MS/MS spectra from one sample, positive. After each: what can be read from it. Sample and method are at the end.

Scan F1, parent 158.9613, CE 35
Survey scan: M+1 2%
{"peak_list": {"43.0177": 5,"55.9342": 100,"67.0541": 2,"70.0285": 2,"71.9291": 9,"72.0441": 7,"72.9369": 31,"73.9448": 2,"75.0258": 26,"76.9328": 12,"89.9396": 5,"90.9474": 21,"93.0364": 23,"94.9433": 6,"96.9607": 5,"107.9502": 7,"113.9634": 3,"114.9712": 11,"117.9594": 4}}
Likely iron adduct ion: FeC3H5NO3+. Retention time: 10.6 min.

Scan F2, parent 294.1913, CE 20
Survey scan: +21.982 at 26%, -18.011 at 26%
{"peak_list": {"59.0490": [20, "C3H7O+"],"65.0400": 11,"69.0333": [100, "C4H5O+"],"87.0438": [71, "C4H7O2+"],"101.0596": [20, "C5H9O2+"],"104.1225": 13,"105.0545": [31, "C4H9O3+"],"109.9562": 12,"123.0799": [18, "C8H11O+"],"155.0701": [45, "C8H11O3+"],"173.0806": 30,"217.8448": 12,"238.9132": 12,"265.9158": 12}}
Best ion formula, uncertain: C13H28NO6+. Retention time: 11.0 min.

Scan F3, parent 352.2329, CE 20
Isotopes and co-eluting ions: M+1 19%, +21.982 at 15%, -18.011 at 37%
{"peak_list": {"53.9505": 12,"59.0490": [17, "C3H7O+"],"69.0697": [18, "C5H9+"],"71.0490": [16, "C4H7O+"],"95.0855": [27, "C7H11+"],"97.0645": [100, "C6H9O+"],"99.0439": [27, "C5H7O2+"],"101.0594": [60, "C5H9O2+"],"108.1398": 13,"109.0646": [15, "C7H9O+"],"113.0594": [69, "C6H9O2+"],"115.0751": [35, "C6H11O2+"],"123.0801": [28, "C8H11O+"],"131.0700": [38, "C6H11O3+"],"137.0964": [13, "C9H13O+"],"141.0913": [15, "C8H13O2+"],"145.8811": 12,"162.8875": 15,"195.1701": 12,"314.9986": 12,"352.2347": [20, "C16H34NO7+ precursor"]}}
Likely formula C16H30O7 ([M+NH4]+, ion C16H34NO7+). Retention time: 11.0 min.

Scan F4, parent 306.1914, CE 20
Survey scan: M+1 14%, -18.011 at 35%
{"peak_list": {"55.0469": 37,"79.8749": 37,"97.0647": [66, "C6H9O+"],"101.0597": [51, "C5H9O2+"],"113.0596": [81, "C6H9O2+"],"115.0750": [100, "C6H11O2+"],"126.9517": 39,"264.8670": 43}}
Best ion formula, uncertain: C14H28NO6+. This spectrum alone may not be enough to confirm it. Retention time: 10.5 min.

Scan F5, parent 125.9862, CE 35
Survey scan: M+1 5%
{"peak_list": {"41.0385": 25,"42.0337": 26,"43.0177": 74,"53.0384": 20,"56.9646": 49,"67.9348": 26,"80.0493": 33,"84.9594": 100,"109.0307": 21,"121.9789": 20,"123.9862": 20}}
Likely inorganic or metal-containing ion. Retention time: 10.6 min.

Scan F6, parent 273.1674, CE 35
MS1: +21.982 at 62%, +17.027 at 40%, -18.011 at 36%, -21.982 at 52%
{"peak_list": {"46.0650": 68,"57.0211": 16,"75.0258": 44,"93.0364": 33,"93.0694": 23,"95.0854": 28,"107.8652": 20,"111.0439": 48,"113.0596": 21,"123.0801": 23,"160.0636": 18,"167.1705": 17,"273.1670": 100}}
The ion is C12H26NaO5+. This ion alone may not settle the call. Retention time: 11.0 min.

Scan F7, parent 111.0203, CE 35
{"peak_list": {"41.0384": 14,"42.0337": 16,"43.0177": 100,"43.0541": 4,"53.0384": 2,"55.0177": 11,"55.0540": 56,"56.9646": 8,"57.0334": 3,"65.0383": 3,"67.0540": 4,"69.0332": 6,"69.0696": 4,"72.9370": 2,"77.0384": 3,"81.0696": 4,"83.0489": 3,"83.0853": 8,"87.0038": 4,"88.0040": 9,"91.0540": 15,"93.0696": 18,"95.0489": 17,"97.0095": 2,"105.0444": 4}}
By mass alone: 55.0177 C3H3O+, 43.0177 C2H3O+. No formula scored well. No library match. The spectrum may be mixed. Retention time: 10.9 min.

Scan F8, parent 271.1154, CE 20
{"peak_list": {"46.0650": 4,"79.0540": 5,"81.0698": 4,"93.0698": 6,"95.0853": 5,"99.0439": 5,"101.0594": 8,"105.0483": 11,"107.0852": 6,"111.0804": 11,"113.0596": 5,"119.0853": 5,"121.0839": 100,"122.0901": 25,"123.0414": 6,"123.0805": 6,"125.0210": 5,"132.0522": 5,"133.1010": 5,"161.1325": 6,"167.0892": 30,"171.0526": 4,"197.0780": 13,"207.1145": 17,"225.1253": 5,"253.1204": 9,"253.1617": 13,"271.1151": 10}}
Best ion formula, uncertain: C11H20NaO6+. This spectrum alone may not be enough to confirm it. The spectrum may be mixed. Retention time: 10.7 min.

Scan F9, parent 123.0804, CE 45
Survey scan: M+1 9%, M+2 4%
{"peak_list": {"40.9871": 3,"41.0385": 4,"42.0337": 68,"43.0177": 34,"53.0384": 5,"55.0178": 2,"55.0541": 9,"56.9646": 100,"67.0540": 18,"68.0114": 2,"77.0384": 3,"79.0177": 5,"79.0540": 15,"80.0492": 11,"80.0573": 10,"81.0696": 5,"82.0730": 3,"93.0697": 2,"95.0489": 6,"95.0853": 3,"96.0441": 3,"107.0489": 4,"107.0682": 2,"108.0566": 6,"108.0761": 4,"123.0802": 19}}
Likely formula C8H10O ([M+H]+, ion C8H11O+). Some main peaks are unassigned, so the spectrum may be mixed. Retention time: 10.8 min.

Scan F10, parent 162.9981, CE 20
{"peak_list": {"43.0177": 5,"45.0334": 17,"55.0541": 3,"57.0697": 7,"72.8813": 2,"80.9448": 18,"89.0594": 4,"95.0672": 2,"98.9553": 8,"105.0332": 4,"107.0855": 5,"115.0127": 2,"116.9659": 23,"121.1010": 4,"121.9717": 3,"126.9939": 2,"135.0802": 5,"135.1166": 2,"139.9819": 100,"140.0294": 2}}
Likely inorganic or metal-containing ion. Retention time: 10.6 min.

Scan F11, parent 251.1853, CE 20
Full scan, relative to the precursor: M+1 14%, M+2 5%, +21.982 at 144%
{"peak_list": {"57.0333": [6, "C3H5O+"],"59.0489": [100, "C3H7O+"],"98.9839": 8,"117.0908": [11, "C6H13O2+"],"123.0802": 2,"125.0594": 4,"193.0832": 5}}
Tentatively Tetrapropylene glycol, CC(O)COC(C)COC(C)COC(C)CO (C12H26O5, [M+H]+). Likely class: Organooxygen compounds. Retention time: 11.0 min.
Chance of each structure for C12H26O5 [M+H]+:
- Tetrapropylene glycol, CC(O)COC(C)COC(C)COC(C)CO, p=0.52
- CC(O)COCC(C)OC(C)COCC(C)O, p=0.07
- 1-[2-[2-(2-hydroxypropoxy)propoxy]propoxy]propan-2-ol, CC(O)COCC(C)OCC(C)OCC(C)O, p=0.06
- 3-[3-[3-(3-hydroxypropoxy)propoxy]propoxy]propan-1-ol, OCCCOCCCOCCCOCCCO, p=0.04
- none of these, p=0.31

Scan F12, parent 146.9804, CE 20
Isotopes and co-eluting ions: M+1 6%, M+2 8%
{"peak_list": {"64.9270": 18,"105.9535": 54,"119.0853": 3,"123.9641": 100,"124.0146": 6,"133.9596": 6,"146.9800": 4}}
Likely inorganic or metal-containing ion. Retention time: 10.5 min.

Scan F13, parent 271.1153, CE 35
{"peak_list": {"55.0541": [13, "C4H7+"],"67.0540": [13, "C5H7+"],"69.0697": [10, "C5H9+"],"75.0259": 100,"79.0539": [13, "C6H7+"],"81.0696": [27, "C6H9+"],"91.0541": [18, "C7H7+"],"93.0364": 93,"93.0696": [26, "C7H9+"],"95.0854": [14, "C7H11+"],"97.0648": [10, "C6H9O+"],"105.0698": [14, "C8H9+"],"107.0853": [13, "C8H11+"],"109.0646": [11, "C7H9O+"],"109.1009": [9, "C8H13+"],"111.0439": [20, "C6H7O2+"],"111.0803": [14, "C7H11O+"],"119.0853": [16, "C9H11+"],"123.0414": [7, "C5H8NaO2+"],"123.0801": [12, "C8H11O+"],"133.1011": [9, "C10H13+"],"137.0958": [6, "C9H13O+"],"141.0728": 8,"143.0521": 7,"155.0884": 7,"157.0676": 9,"167.0883": 8,"171.0834": 8}}
Best ion formula, uncertain: C11H20NaO6+. This spectrum alone may not be enough to confirm it. The spectrum may be mixed. Retention time: 11.0 min.

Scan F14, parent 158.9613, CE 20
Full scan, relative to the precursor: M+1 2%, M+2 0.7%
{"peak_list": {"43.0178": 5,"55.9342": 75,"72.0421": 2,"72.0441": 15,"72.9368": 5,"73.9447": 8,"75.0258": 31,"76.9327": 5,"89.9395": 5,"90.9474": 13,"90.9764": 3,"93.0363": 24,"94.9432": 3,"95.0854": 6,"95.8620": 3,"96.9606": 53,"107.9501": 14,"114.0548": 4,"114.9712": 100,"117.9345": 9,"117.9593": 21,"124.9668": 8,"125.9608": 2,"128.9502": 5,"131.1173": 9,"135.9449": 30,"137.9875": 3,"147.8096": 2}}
Likely inorganic or metal-containing ion. Retention time: 10.5 min.

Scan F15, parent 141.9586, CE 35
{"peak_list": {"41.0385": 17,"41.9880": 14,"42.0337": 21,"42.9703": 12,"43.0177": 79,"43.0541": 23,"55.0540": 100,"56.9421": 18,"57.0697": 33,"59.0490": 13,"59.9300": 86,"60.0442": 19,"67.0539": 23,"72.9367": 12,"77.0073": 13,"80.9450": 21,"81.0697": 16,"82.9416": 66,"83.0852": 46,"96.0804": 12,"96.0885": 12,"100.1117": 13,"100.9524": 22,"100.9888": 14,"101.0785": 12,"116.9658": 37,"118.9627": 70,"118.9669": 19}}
Likely inorganic or metal-containing ion. A better scan would help confirm this. Retention time: 10.5 min.

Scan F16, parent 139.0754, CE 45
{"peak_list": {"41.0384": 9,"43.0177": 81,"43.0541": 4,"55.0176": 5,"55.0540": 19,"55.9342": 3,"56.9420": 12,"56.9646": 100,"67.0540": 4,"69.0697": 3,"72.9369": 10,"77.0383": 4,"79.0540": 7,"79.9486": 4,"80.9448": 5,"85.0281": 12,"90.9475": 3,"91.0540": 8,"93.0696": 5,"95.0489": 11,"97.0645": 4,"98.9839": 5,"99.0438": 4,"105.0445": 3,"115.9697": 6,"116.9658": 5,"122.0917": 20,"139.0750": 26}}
Best ion formula, uncertain: C8H11O2+. This spectrum alone may not be enough to confirm it. The spectrum may be mixed. Retention time: 10.8 min.

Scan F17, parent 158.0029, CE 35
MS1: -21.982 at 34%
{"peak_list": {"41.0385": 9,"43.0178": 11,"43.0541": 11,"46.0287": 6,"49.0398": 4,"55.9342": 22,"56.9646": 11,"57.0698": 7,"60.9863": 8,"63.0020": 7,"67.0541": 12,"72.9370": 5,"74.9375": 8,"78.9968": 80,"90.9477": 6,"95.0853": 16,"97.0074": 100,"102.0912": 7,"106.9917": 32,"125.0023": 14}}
By mass alone: 43.0178 C2H3O+. No formula scored well. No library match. Retention time: 10.7 min.

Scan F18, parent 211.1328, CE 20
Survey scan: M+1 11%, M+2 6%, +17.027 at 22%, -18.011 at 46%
{"peak_list": {"43.0177": [23, "C2H3O+"],"69.0697": [14, "C5H9+"],"81.0697": [18, "C6H9+"],"85.0281": [17, "C4H5O2+"],"95.0489": [19, "C6H7O+"],"97.0646": [20, "C6H9O+"],"99.0439": [32, "C5H7O2+"],"107.0853": [25, "C8H11+"],"109.0645": [30, "C7H9O+"],"109.1010": [26, "C8H13+"],"111.0440": [16, "C6H7O2+"],"111.0801": [19, "C7H11O+"],"113.0594": [15, "C6H9O2+ (loss of C6H10O)"],"114.9714": 15,"115.0751": [14, "C6H11O2+ (loss of C6H8O)"],"119.0853": [20, "C9H11+ (loss of C3H8O3)"],"123.0802": [29, "C8H11O+ (loss of C4H8O2)"],"123.1166": [15, "C9H15+ (loss of C3H4O3)"],"128.9505": 90,"135.0803": [15, "C9H11O+ (loss of C3H8O2)"],"146.9611": 15,"147.1166": [43, "C11H15+ (loss of CH2O2 + H2O)"],"151.0753": [14, "C9H11O2+ (loss of C3H8O)"],"151.1115": [100, "C10H15O+ (loss of C2H4O2)"],"153.0908": [17, "C9H13O2+ (loss of C3H6O)"],"175.1117": [17, "C12H15O+ (loss of 2 H2O)"],"193.1223": [18, "C12H17O2+ (loss of H2O)"],"211.1323": [17, "C12H19O3+ precursor"]}}
Likely formula C12H18O3 ([M+H]+, ion C12H19O3+). Retention time: 11.0 min.
Chance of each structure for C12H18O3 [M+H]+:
- Jasmonic acid, CCC=CCC1C(=O)CCC1CC(=O)O, p=0.15
- CC(=O)C=CC1C2(C)CC(O)CC1(C)O2, p=0.03
- none of these, p=0.82

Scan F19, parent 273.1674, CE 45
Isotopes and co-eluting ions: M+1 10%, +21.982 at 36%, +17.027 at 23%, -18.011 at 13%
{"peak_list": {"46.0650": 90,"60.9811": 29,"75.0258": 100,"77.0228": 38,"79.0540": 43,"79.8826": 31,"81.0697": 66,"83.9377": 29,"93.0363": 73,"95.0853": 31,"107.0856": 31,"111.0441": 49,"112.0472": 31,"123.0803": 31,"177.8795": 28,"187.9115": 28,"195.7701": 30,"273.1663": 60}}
The ion is C12H26NaO5+. This ion alone may not settle the call. Some main peaks are unassigned, so the spectrum may be mixed. Retention time: 11.0 min.

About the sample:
Species: Homo sapiens
Instrument: Thermo Orbitrap Fusion Lumos Tribrid
Material: CAR-T cells
Method: reversed-phase positive mode
Health: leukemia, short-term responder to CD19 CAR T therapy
Treatment: rapamycin (mTOR inhibitor)
Sample: outcome: Short term responders
Title: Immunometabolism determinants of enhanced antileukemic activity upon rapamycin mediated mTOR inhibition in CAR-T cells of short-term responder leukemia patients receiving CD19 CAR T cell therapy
